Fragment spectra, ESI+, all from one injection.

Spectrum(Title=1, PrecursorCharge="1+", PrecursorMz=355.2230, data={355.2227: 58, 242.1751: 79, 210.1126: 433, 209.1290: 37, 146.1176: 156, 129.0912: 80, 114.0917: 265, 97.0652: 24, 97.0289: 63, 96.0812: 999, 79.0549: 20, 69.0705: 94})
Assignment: Likely formula C18H30N2O5 ([M+H]+, ion C18H31N2O5+). Estimated probability 0.89. It comes off at 5.3 min.
Annotated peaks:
- m/z 69.0705 C5H9+
- m/z 96.0812 C6H10N+
- m/z 97.0289 C5H5O2+
- m/z 114.0917 C6H12NO+
- m/z 129.0912 C7H13O2+
- m/z 146.1176 C7H16NO2+
- m/z 210.1126 C11H16NO3+
- m/z 242.1751 C13H24NO3+
- m/z 355.2227 precursor

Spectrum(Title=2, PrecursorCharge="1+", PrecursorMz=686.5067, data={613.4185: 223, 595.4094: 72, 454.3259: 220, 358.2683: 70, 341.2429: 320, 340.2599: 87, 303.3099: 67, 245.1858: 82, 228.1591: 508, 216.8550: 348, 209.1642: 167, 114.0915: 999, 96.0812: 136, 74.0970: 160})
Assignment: Best ion formula, uncertain: C35H68N5O8+. A better scan would help confirm this. Estimated probability 0.74. It comes off at 5.3 min.
Annotated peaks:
- m/z 74.0970 C4H12N+
- m/z 96.0812 C6H10N+
- m/z 114.0915 C6H12NO+
- m/z 209.1642 C10H19N5+•
- m/z 340.2599 C18H34N3O3+
- m/z 341.2429 C16H31N5O3+•
- m/z 454.3259 C19H44N5O7+
- m/z 613.4185 C31H57N4O8+ loss of C4H11N

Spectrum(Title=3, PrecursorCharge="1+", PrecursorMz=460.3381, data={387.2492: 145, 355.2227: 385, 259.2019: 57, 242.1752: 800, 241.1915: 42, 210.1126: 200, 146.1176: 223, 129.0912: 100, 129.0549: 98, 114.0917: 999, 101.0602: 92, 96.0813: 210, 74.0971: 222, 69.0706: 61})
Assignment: Likely formula C23H42N2O6 ([M+NH4]+, ion C23H46N3O6+). Estimated probability 0.71. It comes off at 5.3 min.
Annotated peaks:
- m/z 69.0706 C5H9+
- m/z 74.0971 C4H12N+
- m/z 96.0813 C6H10N+
- m/z 101.0602 C5H9O2+
- m/z 114.0917 C6H12NO+
- m/z 129.0549 C6H9O3+
- m/z 129.0912 C7H13O2+
- m/z 146.1176 C7H16NO2+
- m/z 210.1126 C11H16NO3+
- m/z 241.1915 C13H25N2O2+
- m/z 242.1752 C13H24NO3+
- m/z 259.2019 C13H27N2O3+

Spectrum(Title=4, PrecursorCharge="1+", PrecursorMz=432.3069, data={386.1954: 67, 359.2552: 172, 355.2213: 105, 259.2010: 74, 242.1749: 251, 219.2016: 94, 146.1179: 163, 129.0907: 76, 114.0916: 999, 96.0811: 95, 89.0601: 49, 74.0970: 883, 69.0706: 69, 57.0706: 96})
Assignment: Best ion formula, uncertain: C21H42N3O6+. This ion alone may not settle the call. Estimated probability 0.84. It comes off at 5.3 min.
Annotated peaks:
- m/z 57.0706 C4H9+
- m/z 69.0706 C5H9+
- m/z 74.0970 C4H12N+
- m/z 96.0811 C6H10N+
- m/z 114.0916 C6H12NO+
- m/z 129.0907 C7H13O2+
- m/z 146.1179 C7H16NO2+
- m/z 359.2552 C18H35N2O5+ loss of C3H7NO

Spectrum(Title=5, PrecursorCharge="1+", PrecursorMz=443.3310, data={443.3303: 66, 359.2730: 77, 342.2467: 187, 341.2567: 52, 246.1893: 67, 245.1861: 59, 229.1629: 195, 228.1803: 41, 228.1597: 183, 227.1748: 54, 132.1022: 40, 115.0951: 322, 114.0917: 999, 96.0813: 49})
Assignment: Likely formula C23H43N3O5 ([M+H]+, ion C23H44N3O5+). What was isolated is the M+1 isotope of that ion. Estimated probability 0.73. It comes off at 5.3 min.

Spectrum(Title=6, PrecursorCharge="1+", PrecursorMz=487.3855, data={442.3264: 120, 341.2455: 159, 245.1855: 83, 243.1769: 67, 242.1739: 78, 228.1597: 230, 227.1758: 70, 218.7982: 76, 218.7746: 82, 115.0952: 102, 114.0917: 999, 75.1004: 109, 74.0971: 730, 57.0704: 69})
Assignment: By mass alone: 114.0917 C6H12NO+, 74.0971 C4H12N+, 57.0704 C4H9+. Tentative formulas, best first: C25H51N4O5+ (score 0.13, explains 57%). It comes off at 5.3 min.

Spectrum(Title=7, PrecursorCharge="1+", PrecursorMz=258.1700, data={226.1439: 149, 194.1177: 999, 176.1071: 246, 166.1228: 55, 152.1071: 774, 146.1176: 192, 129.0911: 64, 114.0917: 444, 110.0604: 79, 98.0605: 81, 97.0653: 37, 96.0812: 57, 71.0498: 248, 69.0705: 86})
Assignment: Likely formula C13H23NO4 ([M+H]+, ion C13H24NO4+). Class: Fatty Acyls. Estimated probability 0.85. It comes off at 5.3 min.
Annotated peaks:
- m/z 69.0705 C5H9+
- m/z 71.0498 C4H7O+
- m/z 96.0812 C6H10N+
- m/z 98.0605 C5H8NO+
- m/z 110.0604 C6H8NO+
- m/z 114.0917 C6H12NO+
- m/z 129.0911 C7H13O2+
- m/z 146.1176 C7H16NO2+
- m/z 152.1071 C9H14NO+
- m/z 166.1228 C10H16NO+ loss of C3H8O3
- m/z 176.1071 C11H14NO+ loss of C2H10O3
- m/z 194.1177 C11H16NO2+ loss of C2H8O2
- m/z 226.1439 C12H20NO3+ loss of CH4O

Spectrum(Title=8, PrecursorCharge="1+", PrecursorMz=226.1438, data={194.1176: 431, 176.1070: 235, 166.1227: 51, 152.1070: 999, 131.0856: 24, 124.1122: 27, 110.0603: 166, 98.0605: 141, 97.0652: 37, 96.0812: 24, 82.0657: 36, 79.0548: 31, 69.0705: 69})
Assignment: Likely formula C12H19NO3 ([M+H]+, ion C12H20NO3+). Estimated probability 0.88. It comes off at 5.3 min.
Annotated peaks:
- m/z 69.0705 C5H9+
- m/z 98.0605 C5H8NO+
- m/z 110.0603 C6H8NO+
- m/z 152.1070 C9H14NO+ loss of C3H6O2
- m/z 166.1227 C10H16NO+ loss of C2H4O2
- m/z 176.1070 C11H14NO+ loss of CH6O2
- m/z 194.1176 C11H16NO2+ loss of CH4O

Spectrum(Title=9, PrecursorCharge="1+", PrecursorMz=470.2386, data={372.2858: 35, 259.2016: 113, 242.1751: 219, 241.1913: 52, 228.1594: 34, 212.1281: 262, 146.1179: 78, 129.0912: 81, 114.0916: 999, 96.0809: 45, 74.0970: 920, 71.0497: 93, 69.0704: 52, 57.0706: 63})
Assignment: By mass alone: 146.1179 C7H16NO2+, 129.0912 C7H13O2+, 114.0916 C6H12NO+, 74.0970 C4H12N+, 71.0497 C4H7O+, 69.0704 C5H9+. It comes off at 5.4 min.

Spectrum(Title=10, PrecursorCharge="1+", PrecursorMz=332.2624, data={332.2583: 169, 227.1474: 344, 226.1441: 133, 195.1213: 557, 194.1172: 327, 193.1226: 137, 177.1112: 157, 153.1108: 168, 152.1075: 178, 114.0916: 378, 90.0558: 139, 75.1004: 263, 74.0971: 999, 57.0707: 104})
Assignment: By mass alone: 114.0916 C6H12NO+, 74.0971 C4H12N+. It comes off at 5.4 min.

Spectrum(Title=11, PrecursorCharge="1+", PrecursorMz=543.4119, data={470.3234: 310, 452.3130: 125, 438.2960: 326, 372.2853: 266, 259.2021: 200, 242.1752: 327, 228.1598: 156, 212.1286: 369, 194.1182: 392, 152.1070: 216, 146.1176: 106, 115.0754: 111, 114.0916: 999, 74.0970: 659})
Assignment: By mass alone: 115.0754 C6H11O2+, 114.0916 C6H12NO+, 74.0970 C4H12N+. Tentative formulas, best first: C28H55N4O6+ (score 0.14, explains 66%). It comes off at 5.4 min.

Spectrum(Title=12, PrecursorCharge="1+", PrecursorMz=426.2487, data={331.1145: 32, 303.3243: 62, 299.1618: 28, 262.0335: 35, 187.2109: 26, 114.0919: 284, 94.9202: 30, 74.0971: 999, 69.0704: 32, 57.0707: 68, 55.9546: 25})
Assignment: By mass alone: 114.0919 C6H12NO+, 74.0971 C4H12N+. Tentative formulas, best first: C22H36NO7+ (score 0.65, explains 53%). It comes off at 5.4 min.

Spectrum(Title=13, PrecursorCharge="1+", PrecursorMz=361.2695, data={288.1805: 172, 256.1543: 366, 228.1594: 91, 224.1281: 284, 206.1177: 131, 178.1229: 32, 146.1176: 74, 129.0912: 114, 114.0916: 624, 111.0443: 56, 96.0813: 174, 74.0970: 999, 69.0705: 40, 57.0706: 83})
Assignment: By mass alone: 146.1176 C7H16NO2+, 129.0912 C7H13O2+, 114.0916 C6H12NO+, 111.0443 C6H7O2+, 96.0813 C6H10N+, 74.0970 C4H12N+. It comes off at 5.4 min.

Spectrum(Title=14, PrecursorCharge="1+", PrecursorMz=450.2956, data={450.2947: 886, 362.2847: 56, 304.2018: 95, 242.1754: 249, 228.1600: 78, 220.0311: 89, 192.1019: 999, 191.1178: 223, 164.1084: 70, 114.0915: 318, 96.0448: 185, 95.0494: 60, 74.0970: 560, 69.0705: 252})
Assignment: Likely formula C22H41N3O5 ([M+Na]+, ion C22H41N3NaO5+). Class: Fatty Acyls. This ion alone may not settle the call. Estimated probability 0.81. It comes off at 5.4 min.
Annotated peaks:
- m/z 69.0705 C5H9+
- m/z 74.0970 C4H12N+
- m/z 95.0494 C6H7O+
- m/z 96.0448 C5H6NO+
- m/z 114.0915 C6H12NO+
- m/z 164.1084 C10H14NO+
- m/z 191.1178 C11H15N2O+
- m/z 192.1019 C11H14NO2+
- m/z 228.1600 C12H22NO3+
- m/z 242.1754 C13H24NO3+
- m/z 450.2947 precursor

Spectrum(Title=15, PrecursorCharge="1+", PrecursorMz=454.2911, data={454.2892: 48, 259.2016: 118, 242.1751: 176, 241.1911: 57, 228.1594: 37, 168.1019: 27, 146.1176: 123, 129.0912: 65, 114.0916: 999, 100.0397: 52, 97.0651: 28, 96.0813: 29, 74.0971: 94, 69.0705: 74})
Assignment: Likely formula C23H39N3O6 ([M+H]+, ion C23H40N3O6+). Estimated probability 0.73. It comes off at 5.4 min.
Annotated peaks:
- m/z 69.0705 C5H9+
- m/z 74.0971 C4H12N+
- m/z 100.0397 C4H6NO2+
- m/z 114.0916 C6H12NO+
- m/z 129.0912 C7H13O2+
- m/z 146.1176 C7H16NO2+
- m/z 241.1911 C13H25N2O2+
- m/z 242.1751 C13H24NO3+
- m/z 259.2016 C13H27N2O3+
- m/z 454.2892 precursor
Possible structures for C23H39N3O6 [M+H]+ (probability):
- COC(=O)CCCCCNC(=O)CCCCCNC(=O)CCCCCN1C(=O)CCC1=O (in silico), p=0.11
- other, p=0.89

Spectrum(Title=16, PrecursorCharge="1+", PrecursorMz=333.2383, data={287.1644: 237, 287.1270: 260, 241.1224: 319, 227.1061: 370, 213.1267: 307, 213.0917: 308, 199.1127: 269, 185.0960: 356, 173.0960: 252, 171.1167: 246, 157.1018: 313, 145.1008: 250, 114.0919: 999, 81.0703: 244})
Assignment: The ion is C16H33N2O5+. This ion alone may not settle the call. It comes off at 5.4 min.

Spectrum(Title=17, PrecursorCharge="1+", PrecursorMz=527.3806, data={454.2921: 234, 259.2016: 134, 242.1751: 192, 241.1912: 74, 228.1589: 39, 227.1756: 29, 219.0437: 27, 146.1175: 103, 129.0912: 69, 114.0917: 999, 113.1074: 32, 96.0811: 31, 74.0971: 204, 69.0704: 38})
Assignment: Likely formula C27H50N4O6 ([M+H]+, ion C27H51N4O6+). Class: Fatty Acyls. Estimated probability 0.86. It comes off at 5.4 min.
Annotated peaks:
- m/z 74.0971 C4H12N+
- m/z 114.0917 C6H12NO+
- m/z 129.0912 C7H13O2+
- m/z 146.1175 C7H16NO2+
- m/z 241.1912 C13H25N2O2+
- m/z 242.1751 C13H24NO3+
- m/z 454.2921 C23H40N3O6+ loss of C4H11N

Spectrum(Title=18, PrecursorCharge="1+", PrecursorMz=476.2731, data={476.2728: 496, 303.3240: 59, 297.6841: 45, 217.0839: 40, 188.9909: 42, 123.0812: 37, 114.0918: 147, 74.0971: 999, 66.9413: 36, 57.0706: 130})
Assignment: Best ion formula, uncertain: C23H39N3NaO6+. This ion alone may not settle the call. Estimated probability 0.72. It comes off at 5.4 min.
Annotated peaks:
- m/z 57.0706 C4H9+
- m/z 74.0971 C4H12N+
- m/z 114.0918 C6H12NO+
- m/z 476.2728 precursor

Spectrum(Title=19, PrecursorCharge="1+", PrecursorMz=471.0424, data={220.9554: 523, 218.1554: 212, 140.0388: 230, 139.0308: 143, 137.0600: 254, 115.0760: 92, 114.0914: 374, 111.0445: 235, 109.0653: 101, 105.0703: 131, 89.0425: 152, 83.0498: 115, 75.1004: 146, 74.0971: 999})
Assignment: By mass alone: 115.0760 C6H11O2+, 114.0914 C6H12NO+, 111.0445 C6H7O2+, 109.0653 C7H9O+, 105.0703 C8H9+, 83.0498 C5H7O+, 74.0971 C4H12N+. It comes off at 5.5 min.

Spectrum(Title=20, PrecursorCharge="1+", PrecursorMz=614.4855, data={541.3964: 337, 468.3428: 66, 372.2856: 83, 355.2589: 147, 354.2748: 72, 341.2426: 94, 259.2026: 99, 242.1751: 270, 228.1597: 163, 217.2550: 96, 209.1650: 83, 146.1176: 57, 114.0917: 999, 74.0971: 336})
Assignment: By mass alone: 146.1176 C7H16NO2+, 114.0917 C6H12NO+, 74.0971 C4H12N+. It comes off at 5.5 min.

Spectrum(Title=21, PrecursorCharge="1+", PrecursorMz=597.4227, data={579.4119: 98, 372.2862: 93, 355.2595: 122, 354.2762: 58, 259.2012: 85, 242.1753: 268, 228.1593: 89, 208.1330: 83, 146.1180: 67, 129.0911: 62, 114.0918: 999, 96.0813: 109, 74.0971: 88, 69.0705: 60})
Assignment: By mass alone: 146.1180 C7H16NO2+, 129.0911 C7H13O2+, 114.0918 C6H12NO+, 96.0813 C6H10N+, 74.0971 C4H12N+, 69.0705 C5H9+. It comes off at 5.5 min.

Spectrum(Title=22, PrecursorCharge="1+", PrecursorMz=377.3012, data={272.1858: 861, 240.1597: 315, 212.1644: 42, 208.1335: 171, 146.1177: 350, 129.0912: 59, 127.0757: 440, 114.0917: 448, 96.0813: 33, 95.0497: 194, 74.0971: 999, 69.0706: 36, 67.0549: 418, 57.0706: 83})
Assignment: By mass alone: 146.1177 C7H16NO2+, 129.0912 C7H13O2+, 127.0757 C7H11O2+, 114.0917 C6H12NO+, 95.0497 C6H7O+, 74.0971 C4H12N+, 67.0549 C5H7+. It comes off at 5.5 min.

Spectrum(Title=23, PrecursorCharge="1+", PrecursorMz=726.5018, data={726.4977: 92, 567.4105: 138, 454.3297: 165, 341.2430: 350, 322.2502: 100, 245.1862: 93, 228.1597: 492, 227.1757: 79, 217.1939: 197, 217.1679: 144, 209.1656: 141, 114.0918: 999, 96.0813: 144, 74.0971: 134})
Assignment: By mass alone: 114.0918 C6H12NO+, 96.0813 C6H10N+, 74.0971 C4H12N+. It comes off at 5.5 min.

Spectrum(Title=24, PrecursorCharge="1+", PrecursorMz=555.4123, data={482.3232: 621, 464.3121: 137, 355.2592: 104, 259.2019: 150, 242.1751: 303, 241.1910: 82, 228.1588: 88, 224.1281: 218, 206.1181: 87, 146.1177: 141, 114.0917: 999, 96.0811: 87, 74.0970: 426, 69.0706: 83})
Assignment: Likely formula C29H54N4O6 ([M+H]+, ion C29H55N4O6+). A better scan would help confirm this. Estimated probability 0.86. It comes off at 5.5 min.
Annotated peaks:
- m/z 69.0706 C5H9+
- m/z 74.0970 C4H12N+
- m/z 96.0811 C6H10N+
- m/z 114.0917 C6H12NO+
- m/z 146.1177 C7H16NO2+
- m/z 206.1181 C12H16NO2+
- m/z 224.1281 C12H18NO3+
- m/z 241.1910 C13H25N2O2+
- m/z 242.1751 C13H24NO3+
- m/z 259.2019 C13H27N2O3+
- m/z 482.3232 C25H44N3O6+ loss of C4H11N
Possible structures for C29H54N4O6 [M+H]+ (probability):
- CCCCC(=O)NCCCCCC(=O)NCCCCCC(=O)NCCCCCC(=O)NCCCCCC(=O)O (in silico), p=0.13
- other, p=0.87

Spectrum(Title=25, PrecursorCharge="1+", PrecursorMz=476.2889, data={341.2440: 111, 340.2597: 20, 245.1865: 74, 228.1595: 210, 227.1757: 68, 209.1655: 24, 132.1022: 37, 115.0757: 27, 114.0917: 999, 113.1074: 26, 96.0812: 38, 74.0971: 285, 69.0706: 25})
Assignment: Best ion formula, uncertain: C23H43ClN3O5+. Estimated probability 0.69. It comes off at 5.5 min.
Annotated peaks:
- m/z 74.0971 C4H12N+
- m/z 114.0917 C6H12NO+
- m/z 227.1757 C12H23N2O2+
- m/z 228.1595 C12H22NO3+
- m/z 245.1865 C12H25N2O3+
- m/z 341.2440 C18H33N2O4+
Possible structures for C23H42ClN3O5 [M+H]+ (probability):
- O=C(O)CCCCCNC(=O)CCCCCNC(=O)CCCCCNC(=O)CCCCCl (in silico), p=0.15
- other, p=0.85

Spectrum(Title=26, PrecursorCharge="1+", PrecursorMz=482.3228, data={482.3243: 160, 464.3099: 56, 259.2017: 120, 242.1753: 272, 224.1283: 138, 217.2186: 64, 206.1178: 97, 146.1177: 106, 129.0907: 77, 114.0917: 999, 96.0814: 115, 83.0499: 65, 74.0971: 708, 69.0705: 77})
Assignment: Likely formula C25H43N3O6 ([M+H]+, ion C25H44N3O6+). Estimated probability 0.86. It comes off at 5.5 min.
Annotated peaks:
- m/z 69.0705 C5H9+
- m/z 74.0971 C4H12N+
- m/z 83.0499 C5H7O+
- m/z 96.0814 C6H10N+
- m/z 114.0917 C6H12NO+
- m/z 129.0907 C7H13O2+
- m/z 146.1177 C7H16NO2+
- m/z 206.1178 C12H16NO2+
- m/z 224.1283 C12H18NO3+
- m/z 242.1753 C13H24NO3+
- m/z 259.2017 C13H27N2O3+
- m/z 482.3243 precursor

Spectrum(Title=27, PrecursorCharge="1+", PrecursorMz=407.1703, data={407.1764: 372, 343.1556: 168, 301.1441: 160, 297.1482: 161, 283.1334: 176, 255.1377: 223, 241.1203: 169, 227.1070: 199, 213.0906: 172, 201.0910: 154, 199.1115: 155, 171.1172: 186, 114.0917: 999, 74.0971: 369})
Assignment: Best ion formula, uncertain: C21H27O8+. Estimated probability 0.81. It comes off at 5.5 min.
Annotated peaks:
- m/z 171.1172 C13H15+
- m/z 199.1115 C14H15O+
- m/z 201.0910 C13H13O2+
- m/z 227.1070 C15H15O2+
- m/z 283.1334 C18H19O3+
- m/z 301.1441 C18H21O4+
- m/z 343.1556 C20H23O5+ loss of CH2O2 + H2O
- m/z 407.1764 precursor

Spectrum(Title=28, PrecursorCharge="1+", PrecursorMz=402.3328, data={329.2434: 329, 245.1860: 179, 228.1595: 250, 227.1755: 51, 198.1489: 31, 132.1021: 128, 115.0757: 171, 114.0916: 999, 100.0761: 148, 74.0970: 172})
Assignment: Best ion formula, uncertain: C21H44N3O4+. Estimated probability 0.60. It comes off at 5.6 min.
Annotated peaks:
- m/z 74.0970 C4H12N+
- m/z 100.0761 C5H10NO+
- m/z 114.0916 C6H12NO+
- m/z 115.0757 C6H11O2+
- m/z 132.1021 C6H14NO2+
- m/z 227.1755 C12H23N2O2+
- m/z 228.1595 C12H22NO3+
- m/z 245.1860 C12H25N2O3+

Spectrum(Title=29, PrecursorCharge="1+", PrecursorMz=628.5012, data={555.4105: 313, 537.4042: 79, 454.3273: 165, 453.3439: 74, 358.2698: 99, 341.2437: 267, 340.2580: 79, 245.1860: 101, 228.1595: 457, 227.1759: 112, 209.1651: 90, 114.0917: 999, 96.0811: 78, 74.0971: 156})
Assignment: By mass alone: 114.0917 C6H12NO+, 96.0811 C6H10N+, 74.0971 C4H12N+. It comes off at 5.6 min.

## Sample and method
Source given for the study: environmental samples
Instrument: Q Exactive HF
Preparation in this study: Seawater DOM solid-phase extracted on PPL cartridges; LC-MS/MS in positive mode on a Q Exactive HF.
Material: seawater dissolved organic matter
Extract: PPL solid-phase extraction
Setting: ocean cast 43
Method: LC-MS/MS positive mode, Q Exactive HF
Data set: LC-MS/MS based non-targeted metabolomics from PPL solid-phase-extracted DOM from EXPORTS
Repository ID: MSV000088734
